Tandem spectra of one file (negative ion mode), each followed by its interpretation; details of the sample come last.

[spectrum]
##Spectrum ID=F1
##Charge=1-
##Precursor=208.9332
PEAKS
172.9565 = 100% C7H3Cl2O- (loss of HCl), 154.9458 = 73%, 201.1888 = 25%, 127.0000 = 17%
Interpretation: Likely formula C7H5Cl3O ([M-H]-, ion C7H4Cl3O-). A better scan would help confirm this. (p = 0.80). Elutes at 44 s. CE 30.

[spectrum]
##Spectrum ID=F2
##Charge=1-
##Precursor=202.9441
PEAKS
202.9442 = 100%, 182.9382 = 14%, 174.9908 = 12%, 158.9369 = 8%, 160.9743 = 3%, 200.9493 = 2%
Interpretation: Reads as inorganic or metal-containing ion. (p = 0.80). Elutes at 46 s. CE 30.

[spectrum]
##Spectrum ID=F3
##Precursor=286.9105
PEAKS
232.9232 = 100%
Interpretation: Reads as metal adduct ion. (p = 0.62). Elutes at 46 s. CE 30.

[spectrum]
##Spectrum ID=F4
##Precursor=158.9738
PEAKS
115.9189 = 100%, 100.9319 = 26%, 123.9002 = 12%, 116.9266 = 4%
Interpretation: Reads as inorganic or metal-containing ion. (p = 0.80). Elutes at 46 s. CE 30.

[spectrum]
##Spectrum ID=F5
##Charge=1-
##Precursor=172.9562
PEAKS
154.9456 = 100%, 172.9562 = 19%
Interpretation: Tentative composition C7H3Cl2O-. Possibly formed in the source. (p = 0.88). Elutes at 46 s. CE 30.

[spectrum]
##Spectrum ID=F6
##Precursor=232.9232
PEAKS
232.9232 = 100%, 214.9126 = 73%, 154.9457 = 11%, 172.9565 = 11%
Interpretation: Reads as inorganic or metal-containing ion. A better scan would help confirm this. (p = 0.77). Elutes at 47 s. CE 30.

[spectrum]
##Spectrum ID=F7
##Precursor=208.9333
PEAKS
172.9563 = 100% C7H3Cl2O- (loss of HCl), 154.9459 = 93%, 201.1913 = 21%, 161.0688 = 16%, 73.9111 = 16%, 177.1238 = 15%, 201.1708 = 15%
Interpretation: Likely formula C7H5Cl3O ([M-H]-, ion C7H4Cl3O-). A better scan would help confirm this. (p = 0.75). Elutes at 47 s. CE 30.

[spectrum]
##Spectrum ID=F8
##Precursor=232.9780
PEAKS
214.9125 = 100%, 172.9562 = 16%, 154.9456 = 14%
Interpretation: Reads as inorganic or metal-containing ion. (p = 0.80) The spectrum may be mixed. Elutes at 48 s. CE 30.

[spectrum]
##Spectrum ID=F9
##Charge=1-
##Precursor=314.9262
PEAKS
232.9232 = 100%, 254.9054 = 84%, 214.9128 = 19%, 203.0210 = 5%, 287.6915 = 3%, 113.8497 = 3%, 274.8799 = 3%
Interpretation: Reads as inorganic or metal-containing ion. (p = 0.80). Elutes at 48 s. CE 30.

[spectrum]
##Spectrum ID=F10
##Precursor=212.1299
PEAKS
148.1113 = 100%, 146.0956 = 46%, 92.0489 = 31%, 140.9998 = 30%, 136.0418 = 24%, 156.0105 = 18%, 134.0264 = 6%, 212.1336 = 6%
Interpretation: Formula candidates: C11H18NO3- (score 0.67, explains 57%). Top candidate: [M-H]- of C11H19NO3. The spectrum may be mixed. Elutes at 48 s. CE 30.

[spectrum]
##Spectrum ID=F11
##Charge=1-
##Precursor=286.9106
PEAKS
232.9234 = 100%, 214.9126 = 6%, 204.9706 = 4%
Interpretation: Reads as metal adduct ion. (p = 0.62). Elutes at 48 s. CE 30.

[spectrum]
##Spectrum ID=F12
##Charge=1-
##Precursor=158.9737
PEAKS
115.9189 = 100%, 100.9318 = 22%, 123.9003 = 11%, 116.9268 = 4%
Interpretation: Reads as inorganic or metal-containing ion. (p = 0.80). Elutes at 49 s. CE 30.

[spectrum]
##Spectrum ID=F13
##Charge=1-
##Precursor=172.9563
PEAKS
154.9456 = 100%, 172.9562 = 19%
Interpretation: Tentative composition C7H3Cl2O-. Possibly formed in the source. (p = 0.83). Elutes at 49 s. CE 30.

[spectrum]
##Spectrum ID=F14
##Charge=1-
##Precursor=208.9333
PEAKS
172.9562 = 100% C7H3Cl2O- (loss of HCl), 154.9455 = 63%, 93.9195 = 16%, 208.9311 = 16%, 106.0203 = 14%
Interpretation: Likely formula C7H5Cl3O ([M-H]-, ion C7H4Cl3O-). A better scan would help confirm this. (p = 0.75). Elutes at 49 s. CE 30.

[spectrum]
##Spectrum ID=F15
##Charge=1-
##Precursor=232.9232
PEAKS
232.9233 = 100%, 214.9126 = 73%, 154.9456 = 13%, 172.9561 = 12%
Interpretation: Reads as inorganic or metal-containing ion. A better scan would help confirm this. (p = 0.77). Elutes at 49 s. CE 30.

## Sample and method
Organism or sample type: Homo sapiens
Mass spectrometer: Thermo Q Exactive Plus Orbitrap
Study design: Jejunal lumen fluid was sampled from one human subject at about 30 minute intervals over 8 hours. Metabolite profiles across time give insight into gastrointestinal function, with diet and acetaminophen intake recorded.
Sample: time: time point 19; method: CSH, negative mode; material: jejunum lumen supernatant; factor: Time point 19
Dataset: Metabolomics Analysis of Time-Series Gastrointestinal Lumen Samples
